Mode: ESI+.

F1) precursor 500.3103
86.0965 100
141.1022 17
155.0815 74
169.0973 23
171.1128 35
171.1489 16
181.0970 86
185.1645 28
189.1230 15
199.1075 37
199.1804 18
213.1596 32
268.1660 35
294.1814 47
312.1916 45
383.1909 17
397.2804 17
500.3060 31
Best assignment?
Likely formula C23H41N5O7 ([M+H]+, ion C23H42N5O7+). A better scan would help confirm this. Estimated probability 0.75. Retention 221 s.
Annotated peaks: m/z 86.0965 C5H12N+ | m/z 141.1022 C7H13N2O+ | m/z 155.0815 C7H11N2O2+ | m/z 169.0973 C8H13N2O2+ | m/z 171.1128 C8H15N2O2+ | m/z 171.1489 C9H19N2O+ | m/z 181.0970 C9H13N2O2+ | m/z 185.1645 C10H21N2O+ | m/z 189.1230 C8H17N2O3+ | m/z 199.1075 C9H15N2O3+ | m/z 199.1804 C11H23N2O+ | m/z 213.1596 C11H21N2O2+ | m/z 268.1660 C13H22N3O3+ | m/z 294.1814 C15H24N3O3+ | m/z 312.1916 C15H26N3O4+ (loss of C8H16N2O3) | m/z 383.1909 C17H27N4O6+ (loss of C6H15NO) | m/z 397.2804 C20H37N4O4+ (loss of C3H5NO3) | m/z 500.3060 precursor

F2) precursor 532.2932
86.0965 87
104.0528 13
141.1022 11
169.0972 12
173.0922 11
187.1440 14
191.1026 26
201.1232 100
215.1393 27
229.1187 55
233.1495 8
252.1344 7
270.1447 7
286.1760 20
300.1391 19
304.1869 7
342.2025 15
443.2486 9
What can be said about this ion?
Small ions: 173.0922 C7H13N2O3+, 169.0972 C8H13N2O2+, 141.1022 C7H13N2O+, 86.0965 C5H12N+. Retention 223 s.

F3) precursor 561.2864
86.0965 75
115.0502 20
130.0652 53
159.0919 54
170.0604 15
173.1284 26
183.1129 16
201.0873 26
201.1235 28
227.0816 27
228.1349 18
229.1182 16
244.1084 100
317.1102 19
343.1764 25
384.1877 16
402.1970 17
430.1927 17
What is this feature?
Ion formula probably C23H41N6O10+. This spectrum alone may not be enough to confirm it. Estimated probability 0.60. Retention 233 s.
Annotated peaks: m/z 86.0965 C5H12N+ | m/z 115.0502 C4H7N2O2+ | m/z 130.0652 C9H8N+ | m/z 159.0919 C10H11N2+ | m/z 170.0604 C11H8NO+ | m/z 173.1284 C8H17N2O2+ | m/z 183.1129 C9H15N2O2+ | m/z 201.0873 C8H13N2O4+ | m/z 201.1235 C9H17N2O3+ | m/z 227.0816 C13H11N2O2+ | m/z 228.1349 C10H18N3O3+ | m/z 229.1182 C10H17N2O4+ | m/z 244.1084 C13H14N3O2+ | m/z 317.1102 C11H17N4O7+ | m/z 343.1764 C17H27O7+ | m/z 402.1970 C16H28N5O7+ (loss of C7H13NO3) | m/z 430.1927 C17H28N5O8+ (loss of C6H13NO2)

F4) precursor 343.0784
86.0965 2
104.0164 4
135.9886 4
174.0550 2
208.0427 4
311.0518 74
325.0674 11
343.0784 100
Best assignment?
Likely formula C14H18N2O4S2 ([M+H]+, ion C14H19N2O4S2+). Estimated probability 0.74. Retention 234 s.
Annotated peaks: m/z 104.0164 C3H6NOS+ | m/z 135.9886 C3H6NOS2+ | m/z 208.0427 C10H10NO2S+ (loss of C4H9NO2S) | m/z 311.0518 C13H15N2O3S2+ (loss of CH4O) | m/z 325.0674 C14H17N2O3S2+ (loss of H2O) | m/z 343.0784 precursor

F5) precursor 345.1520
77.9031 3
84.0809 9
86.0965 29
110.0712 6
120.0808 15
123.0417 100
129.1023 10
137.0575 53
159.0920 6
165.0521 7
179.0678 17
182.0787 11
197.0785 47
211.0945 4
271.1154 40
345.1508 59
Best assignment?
Small ions: 159.0920 C10H11N2+, 129.1023 C6H13N2O+, 120.0808 C8H10N+, 110.0712 C5H8N3+, 86.0965 C5H12N+, 84.0809 C5H10N+. Retention 243 s.

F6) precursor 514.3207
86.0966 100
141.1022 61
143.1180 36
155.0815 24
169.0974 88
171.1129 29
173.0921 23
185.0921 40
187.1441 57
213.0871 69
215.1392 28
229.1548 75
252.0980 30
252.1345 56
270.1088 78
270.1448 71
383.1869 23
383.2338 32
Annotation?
Small ions: 173.0921 C7H13N2O3+, 171.1129 C8H15N2O2+, 169.0974 C8H13N2O2+, 155.0815 C7H11N2O2+, 143.1180 C7H15N2O+, 141.1022 C7H13N2O+, 86.0966 C5H12N+. Retention 244 s.

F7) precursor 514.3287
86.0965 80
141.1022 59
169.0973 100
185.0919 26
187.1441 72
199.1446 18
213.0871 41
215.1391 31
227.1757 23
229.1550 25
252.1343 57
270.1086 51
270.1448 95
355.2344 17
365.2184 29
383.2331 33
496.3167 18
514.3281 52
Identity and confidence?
Ion formula probably C29H44N3O5+. Estimated probability 0.63. Retention 245 s.
Annotated peaks: m/z 86.0965 C5H12N+ | m/z 141.1022 C7H13N2O+ | m/z 169.0973 C8H13N2O2+ | m/z 185.0919 C8H13N2O3+ | m/z 187.1441 C9H19N2O2+ | m/z 199.1446 C10H19N2O2+ | m/z 213.0871 C9H13N2O4+ | m/z 215.1391 C10H19N2O3+ | m/z 227.1757 C12H23N2O2+ | m/z 229.1550 C11H21N2O3+ | m/z 252.1343 C12H18N3O3+ | m/z 270.1086 C11H16N3O5+ | m/z 270.1448 C12H20N3O4+ | m/z 355.2344 C19H33NO5+• | m/z 365.2184 C20H31NO5+• | m/z 383.2331 C23H31N2O3+ (loss of C6H13NO2) | m/z 496.3167 C29H42N3O4+ (loss of H2O) | m/z 514.3281 precursor

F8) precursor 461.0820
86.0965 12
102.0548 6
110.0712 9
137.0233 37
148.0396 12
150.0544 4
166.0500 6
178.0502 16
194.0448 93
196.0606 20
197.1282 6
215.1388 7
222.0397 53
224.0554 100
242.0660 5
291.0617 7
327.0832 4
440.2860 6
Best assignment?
Tentative formulas, best first: C14H18N6O10P+ (97% of fragment height). Small ions: 110.0712 C5H8N3+, 102.0548 C4H8NO2+, 86.0965 C5H12N+. Retention 246 s.

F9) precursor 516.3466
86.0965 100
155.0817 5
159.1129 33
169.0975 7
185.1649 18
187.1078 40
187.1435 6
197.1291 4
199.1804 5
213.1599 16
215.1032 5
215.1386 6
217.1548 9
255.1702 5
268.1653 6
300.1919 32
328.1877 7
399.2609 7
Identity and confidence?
Small ions: 169.0975 C8H13N2O2+, 159.1129 C7H15N2O2+, 155.0817 C7H11N2O2+, 86.0965 C5H12N+. Retention 247 s.

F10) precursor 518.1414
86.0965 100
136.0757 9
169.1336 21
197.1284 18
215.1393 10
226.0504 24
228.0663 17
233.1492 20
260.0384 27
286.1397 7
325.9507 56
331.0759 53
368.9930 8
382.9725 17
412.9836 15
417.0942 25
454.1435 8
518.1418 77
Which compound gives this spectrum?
Small ions: 169.1336 C9H17N2O+, 136.0757 C8H10NO+, 86.0965 C5H12N+. Retention 247 s.

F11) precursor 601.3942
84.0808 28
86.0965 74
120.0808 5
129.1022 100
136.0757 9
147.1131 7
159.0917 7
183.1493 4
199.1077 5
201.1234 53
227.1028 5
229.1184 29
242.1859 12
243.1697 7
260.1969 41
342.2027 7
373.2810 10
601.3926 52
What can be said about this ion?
[M+H]+ of C28H52N6O8; a weak lead is CC(C)CC(N)C(=O)NC(CC(C)C)C(=O)NC(CC(=O)O)C(=O)NC(CC(C)C)C(=O)NC(CCCCN)C(=O)O or something close to it. Estimated probability 0.52. Retention 254 s.
Annotated peaks: m/z 84.0808 C5H10N+ | m/z 86.0965 C5H12N+ | m/z 120.0808 C8H10N+ | m/z 129.1022 C6H13N2O+ | m/z 136.0757 C8H10NO+ | m/z 147.1131 C6H15N2O2+ | m/z 159.0917 C10H11N2+ | m/z 183.1493 C10H19N2O+ | m/z 199.1077 C9H15N2O3+ | m/z 201.1234 C9H17N2O3+ | m/z 227.1028 C10H15N2O4+ | m/z 229.1184 C10H17N2O4+ | m/z 242.1859 C12H24N3O2+ | m/z 243.1697 C12H23N2O3+ | m/z 260.1969 C12H26N3O3+ | m/z 342.2027 C16H28N3O5+ | m/z 373.2810 C18H37N4O4+ | m/z 601.3926 precursor

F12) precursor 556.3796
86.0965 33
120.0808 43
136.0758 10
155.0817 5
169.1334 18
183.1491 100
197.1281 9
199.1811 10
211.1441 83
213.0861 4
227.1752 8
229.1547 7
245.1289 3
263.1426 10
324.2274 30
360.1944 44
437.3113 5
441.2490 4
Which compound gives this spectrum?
Small ions: 155.0817 C7H11N2O2+, 136.0758 C8H10NO+, 120.0808 C8H10N+, 86.0965 C5H12N+. Retention 256 s.

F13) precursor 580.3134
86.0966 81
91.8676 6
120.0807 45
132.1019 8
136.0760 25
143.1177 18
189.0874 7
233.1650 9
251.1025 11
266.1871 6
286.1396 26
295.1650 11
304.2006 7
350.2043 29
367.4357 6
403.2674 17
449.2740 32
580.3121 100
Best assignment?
Likely formula C26H47N5O6S ([M+Na]+, ion C26H47N5NaO6S+). This ion alone may not settle the call. Estimated probability 0.76. Retention 260 s.
Annotated peaks: m/z 86.0966 C5H12N+ | m/z 120.0807 C8H10N+ | m/z 132.1019 C6H14NO2+ | m/z 136.0760 C8H10NO+ | m/z 143.1177 C7H15N2O+ | m/z 189.0874 C7H13N2O4+ | m/z 233.1650 C14H21N2O+ | m/z 251.1025 C12H15N2O4+ | m/z 286.1396 C12H20N3O5+ | m/z 295.1650 C15H23N2O4+ | m/z 580.3121 precursor

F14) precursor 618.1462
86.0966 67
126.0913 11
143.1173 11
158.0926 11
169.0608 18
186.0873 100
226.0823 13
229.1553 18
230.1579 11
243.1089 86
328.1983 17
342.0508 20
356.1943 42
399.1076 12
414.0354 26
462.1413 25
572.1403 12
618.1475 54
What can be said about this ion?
Mass differences fit CH2O2 to 572.1403. Small ions: 169.0608 C7H9N2O3+, 158.0926 C6H12N3O2+, 126.0913 C7H12NO+, 86.0966 C5H12N+. Retention 262 s.

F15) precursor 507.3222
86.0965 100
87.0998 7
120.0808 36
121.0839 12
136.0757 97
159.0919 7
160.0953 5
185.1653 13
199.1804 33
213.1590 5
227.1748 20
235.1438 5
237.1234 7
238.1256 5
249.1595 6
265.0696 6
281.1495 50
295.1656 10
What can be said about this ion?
Small ions: 159.0919 C10H11N2+, 136.0757 C8H10NO+, 120.0808 C8H10N+, 86.0965 C5H12N+. Retention 266 s.

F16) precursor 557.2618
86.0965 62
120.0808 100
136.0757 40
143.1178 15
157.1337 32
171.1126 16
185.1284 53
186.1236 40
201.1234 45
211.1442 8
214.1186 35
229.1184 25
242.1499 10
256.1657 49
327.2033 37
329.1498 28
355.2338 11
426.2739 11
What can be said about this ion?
Likely formula C28H36N4O8 ([M+H]+, ion C28H37N4O8+). Estimated probability 0.71. Retention 267 s.
Annotated peaks: m/z 86.0965 C5H12N+ | m/z 120.0808 C8H10N+ | m/z 136.0757 C8H10NO+ | m/z 143.1178 C7H15N2O+ | m/z 157.1337 C8H17N2O+ | m/z 171.1126 C8H15N2O2+ | m/z 185.1284 C9H17N2O2+ | m/z 186.1236 C8H16N3O2+ | m/z 201.1234 C9H17N2O3+ | m/z 211.1442 C11H19N2O2+ | m/z 214.1186 C9H16N3O3+ | m/z 229.1184 C10H17N2O4+ | m/z 242.1499 C11H20N3O3+ | m/z 256.1657 C12H22N3O3+ | m/z 327.2033 C15H27N4O4+ | m/z 329.1498 C18H21N2O4+ | m/z 426.2739 C25H36N3O3+ (loss of C3HNO5)

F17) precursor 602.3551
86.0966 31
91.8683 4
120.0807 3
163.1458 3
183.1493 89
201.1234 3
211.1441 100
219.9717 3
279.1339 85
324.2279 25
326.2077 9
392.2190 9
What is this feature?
Small ions: 86.0966 C5H12N+. Retention 274 s.

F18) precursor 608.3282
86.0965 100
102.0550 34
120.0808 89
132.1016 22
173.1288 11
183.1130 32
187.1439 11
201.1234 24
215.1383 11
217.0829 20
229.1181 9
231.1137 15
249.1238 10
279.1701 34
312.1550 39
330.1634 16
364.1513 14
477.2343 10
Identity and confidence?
Likely formula C29H45N5O9 ([M+H]+, ion C29H46N5O9+). Estimated probability 0.85. Retention 276 s.
Annotated peaks: m/z 86.0965 C5H12N+ | m/z 102.0550 C4H8NO2+ | m/z 120.0808 C8H10N+ | m/z 132.1016 C6H14NO2+ | m/z 173.1288 C8H17N2O2+ | m/z 183.1130 C9H15N2O2+ | m/z 187.1439 C9H19N2O2+ | m/z 201.1234 C9H17N2O3+ | m/z 215.1383 C10H19N2O3+ | m/z 217.0829 C8H13N2O5+ | m/z 229.1181 C10H17N2O4+ | m/z 231.1137 C13H15N2O2+ | m/z 249.1238 C13H17N2O3+ | m/z 279.1701 C15H23N2O3+ | m/z 312.1550 C14H22N3O5+ | m/z 364.1513 C17H22N3O6+ | m/z 477.2343 C23H33N4O7+ (loss of C6H13NO2)

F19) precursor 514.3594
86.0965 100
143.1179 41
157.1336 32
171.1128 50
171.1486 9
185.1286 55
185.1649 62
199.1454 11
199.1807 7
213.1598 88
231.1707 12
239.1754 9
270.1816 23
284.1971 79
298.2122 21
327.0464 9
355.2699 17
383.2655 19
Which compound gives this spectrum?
Likely formula C25H47N5O6 ([M+H]+, ion C25H48N5O6+). Estimated probability 0.89. Retention 278 s.
Annotated peaks: m/z 86.0965 C5H12N+ | m/z 143.1179 C7H15N2O+ | m/z 157.1336 C8H17N2O+ | m/z 171.1128 C8H15N2O2+ | m/z 171.1486 C9H19N2O+ | m/z 185.1286 C9H17N2O2+ | m/z 185.1649 C10H21N2O+ | m/z 199.1807 C11H23N2O+ | m/z 213.1598 C11H21N2O2+ | m/z 231.1707 C11H23N2O3+ | m/z 239.1754 C13H23N2O2+ | m/z 270.1816 C13H24N3O3+ | m/z 284.1971 C14H26N3O3+ | m/z 298.2122 C15H28N3O3+ | m/z 355.2699 C18H35N4O3+ (loss of C7H13NO3) | m/z 383.2655 C19H35N4O4+ (loss of C6H13NO2)

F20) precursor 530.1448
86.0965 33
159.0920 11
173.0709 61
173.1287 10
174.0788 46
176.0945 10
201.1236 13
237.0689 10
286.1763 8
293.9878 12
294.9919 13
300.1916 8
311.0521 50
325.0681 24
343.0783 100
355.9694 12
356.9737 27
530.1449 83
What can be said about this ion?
Tentative formulas, best first: C21H28N3O11S+ (94% of fragment height). Small ions: 173.1287 C8H17N2O2+, 159.0920 C10H11N2+, 86.0965 C5H12N+. Retention 280 s.

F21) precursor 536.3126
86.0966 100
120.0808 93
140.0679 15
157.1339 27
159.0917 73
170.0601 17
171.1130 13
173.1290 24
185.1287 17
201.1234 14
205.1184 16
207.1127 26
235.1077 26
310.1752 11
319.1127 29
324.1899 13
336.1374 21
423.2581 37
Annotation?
Small ions: 171.1130 C8H15N2O2+, 159.0917 C10H11N2+, 157.1339 C8H17N2O+, 120.0808 C8H10N+, 86.0966 C5H12N+. Retention 281 s.

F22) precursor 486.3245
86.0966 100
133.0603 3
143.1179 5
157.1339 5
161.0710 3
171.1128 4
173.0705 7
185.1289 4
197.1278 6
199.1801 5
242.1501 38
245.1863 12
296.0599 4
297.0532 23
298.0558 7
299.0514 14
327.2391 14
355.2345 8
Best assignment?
Small ions: 143.1179 C7H15N2O+, 86.0966 C5H12N+. Retention 285 s.

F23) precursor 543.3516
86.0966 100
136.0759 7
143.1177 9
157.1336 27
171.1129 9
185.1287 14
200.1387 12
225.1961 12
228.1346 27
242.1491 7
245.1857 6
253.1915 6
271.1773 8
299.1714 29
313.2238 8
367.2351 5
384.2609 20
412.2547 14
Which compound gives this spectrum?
Small ions: 171.1129 C8H15N2O2+, 157.1336 C8H17N2O+, 136.0759 C8H10NO+, 86.0966 C5H12N+. Retention 288 s.

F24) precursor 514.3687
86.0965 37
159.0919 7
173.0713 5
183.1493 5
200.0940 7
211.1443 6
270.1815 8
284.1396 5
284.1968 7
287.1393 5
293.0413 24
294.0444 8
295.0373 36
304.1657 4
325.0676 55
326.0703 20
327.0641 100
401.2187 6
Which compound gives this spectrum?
Small ions: 159.0919 C10H11N2+, 86.0965 C5H12N+. Retention 295 s.

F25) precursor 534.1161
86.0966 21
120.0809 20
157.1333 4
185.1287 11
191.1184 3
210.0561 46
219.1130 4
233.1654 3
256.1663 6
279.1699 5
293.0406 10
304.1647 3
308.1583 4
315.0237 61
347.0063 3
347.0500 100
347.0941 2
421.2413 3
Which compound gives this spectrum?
Small ions: 120.0809 C8H10N+, 86.0966 C5H12N+. Retention 297 s.

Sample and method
Organism or sample type: Escherichia coli
Instrument: Q Exactive
Preparation in this study: Extracts of bacterial cultures analysed by LC-MS/MS on a Q Exactive for feature-based molecular networking.
Strain: Nissle
Title: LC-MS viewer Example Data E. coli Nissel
